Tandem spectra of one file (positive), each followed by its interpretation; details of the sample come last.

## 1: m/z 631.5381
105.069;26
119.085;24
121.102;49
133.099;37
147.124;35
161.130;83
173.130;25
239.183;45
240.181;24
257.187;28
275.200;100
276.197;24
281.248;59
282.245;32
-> Tentative composition C39H71N2O4+. Another ion of the same compound would help confirm this. Eluted at 1188 s.

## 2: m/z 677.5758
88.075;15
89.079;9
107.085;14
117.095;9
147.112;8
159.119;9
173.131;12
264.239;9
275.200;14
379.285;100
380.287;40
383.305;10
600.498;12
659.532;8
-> Small ions: 107.085 C8H11+, 88.075 C4H10NO+. Eluted at 1191 s.

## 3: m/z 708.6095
81.069;9 <C6H9+>
95.085;15 <C7H11+>
109.101;12 <C8H13+>
111.117;8 <C8H15+>
123.116;10 <C9H15+>
137.132;11 <C10H17+>
151.147;8 <C11H19+>
163.148;10 <C12H19+>
243.210;16 <C18H27+>
261.220;21 <C18H29O+>
277.253;9 <C19H33O+>
293.247;100 <C19H33O2+>
295.262;13 <C19H35O2+>
347.328;14 <C24H43O+>
-> Tentative composition C43H82NO6+. Estimated probability 0.57. Eluted at 1191 s.

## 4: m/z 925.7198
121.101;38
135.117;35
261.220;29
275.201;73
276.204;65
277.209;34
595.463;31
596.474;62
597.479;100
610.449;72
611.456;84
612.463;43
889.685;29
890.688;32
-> Tentative composition C61H97O6+. Some main peaks are unassigned, so the spectrum may be mixed. Eluted at 1193 s.

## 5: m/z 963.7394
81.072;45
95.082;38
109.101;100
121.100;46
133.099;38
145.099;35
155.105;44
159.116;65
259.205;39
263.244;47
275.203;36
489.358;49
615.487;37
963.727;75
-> Small ions: 109.101 C8H13+. Eluted at 1196 s.

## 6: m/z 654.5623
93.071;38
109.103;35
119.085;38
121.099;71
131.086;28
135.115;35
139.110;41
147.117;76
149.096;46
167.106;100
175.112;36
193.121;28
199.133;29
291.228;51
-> Tentative composition C39H76NO6+. Eluted at 1196 s.

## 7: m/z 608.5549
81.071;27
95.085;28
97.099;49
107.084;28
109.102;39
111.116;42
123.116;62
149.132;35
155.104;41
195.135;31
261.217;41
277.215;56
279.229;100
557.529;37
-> Small ions: 149.132 C11H17+, 123.116 C9H15+, 111.116 C8H15+, 95.085 C7H11+, 81.071 C6H9+. Eluted at 1202 s.

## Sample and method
Source given for the study: eudicotyledons
Instrument: Maxis II q-TOF
Preparation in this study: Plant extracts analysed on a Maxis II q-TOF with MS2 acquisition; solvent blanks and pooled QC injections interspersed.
Study: Various plant parts
